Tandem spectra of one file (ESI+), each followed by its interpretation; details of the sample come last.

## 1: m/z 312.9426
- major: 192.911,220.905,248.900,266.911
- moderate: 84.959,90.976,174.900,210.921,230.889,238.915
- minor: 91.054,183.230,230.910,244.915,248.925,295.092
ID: Reads as inorganic or metal-containing ion. Eluted at 118 s.

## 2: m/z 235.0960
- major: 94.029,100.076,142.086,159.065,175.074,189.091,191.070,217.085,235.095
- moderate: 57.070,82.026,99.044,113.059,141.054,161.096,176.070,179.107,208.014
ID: Likely formula C13H14O4 ([M+H]+, ion C13H15O4+). Eluted at 118 s.
Assigned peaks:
  235.095 precursor
  217.085 C13H13O3+ loss of H2O
  191.070 C11H11O3+ loss of C2H4O
  189.091 C12H13O2+ loss of CH2O2
  179.107 C11H15O2+ loss of C2O2
  175.074 C11H11O2+ loss of C2H4O2
  161.096 C11H13O+ loss of C2H2O3
  159.065 C7H11O4+ loss of C6H4
  141.054 C7H9O3+ loss of C6H6O
  113.059 C6H9O2+ loss of C7H6O2
  99.044 C5H7O2+ loss of C8H8O2
  57.070 C4H9+ loss of C9H6O4

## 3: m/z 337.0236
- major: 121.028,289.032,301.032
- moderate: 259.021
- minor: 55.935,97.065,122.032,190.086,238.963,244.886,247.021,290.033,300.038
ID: Probably not a sample metabolite as such: iron adduct ion, FeC13H15NO6+. This scan alone may not settle the call. Eluted at 119 s.

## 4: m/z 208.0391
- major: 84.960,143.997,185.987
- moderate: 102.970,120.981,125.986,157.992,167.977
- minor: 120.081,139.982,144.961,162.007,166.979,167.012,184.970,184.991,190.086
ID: Probably not a sample metabolite as such: calcium adduct ion, CaC7H10N3O2+. Eluted at 120 s.

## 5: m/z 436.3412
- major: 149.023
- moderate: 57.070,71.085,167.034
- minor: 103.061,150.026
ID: Likely formula C26H42O4 ([M+NH4]+, ion C26H46NO4+). Likely class: Benzene and substituted derivatives. Eluted at 120 s.
Possible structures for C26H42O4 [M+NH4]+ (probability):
  Dinonyl phthalate, CCCCCCCCCOC(=O)c1ccccc1C(=O)OCCCCCCCCC: 0.11
  Octyl decyl phthalate, CCCCCCCCCCOC(=O)c1ccccc1C(=O)OCCCCCCCC: 0.05
  1-O-heptyl 2-O-undecyl benzene-1,2-dicarboxylate, CCCCCCCCCCCOC(=O)c1ccccc1C(=O)OCCCCCCC: 0.04
  bis(2-ethylheptyl) benzene-1,2-dicarboxylate, CCCCCC(CC)COC(=O)c1ccccc1C(=O)OCC(CC)CCCCC: 0.03
  none of these: 0.77
Assigned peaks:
  167.034 C8H7O4+
  149.023 C8H5O3+
  71.085 C5H11+
  57.070 C4H9+

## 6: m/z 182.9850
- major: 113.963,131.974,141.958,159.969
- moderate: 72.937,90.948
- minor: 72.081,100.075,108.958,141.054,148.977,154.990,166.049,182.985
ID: Reads as inorganic or metal-containing ion. Eluted at 122 s.

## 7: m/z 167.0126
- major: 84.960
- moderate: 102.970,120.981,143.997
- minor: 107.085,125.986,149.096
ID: Reads as inorganic or metal-containing ion. Eluted at 122 s.

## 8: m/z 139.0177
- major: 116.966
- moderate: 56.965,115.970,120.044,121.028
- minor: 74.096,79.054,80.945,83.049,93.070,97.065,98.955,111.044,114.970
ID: No confident formula. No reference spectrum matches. Eluted at 123 s.

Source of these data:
Sample origin: Alternaria
Acquired on: Q Exactive
Sample: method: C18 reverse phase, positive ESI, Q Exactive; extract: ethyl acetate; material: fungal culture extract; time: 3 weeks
Dataset: Chemical and Genetic Fungal Diversity
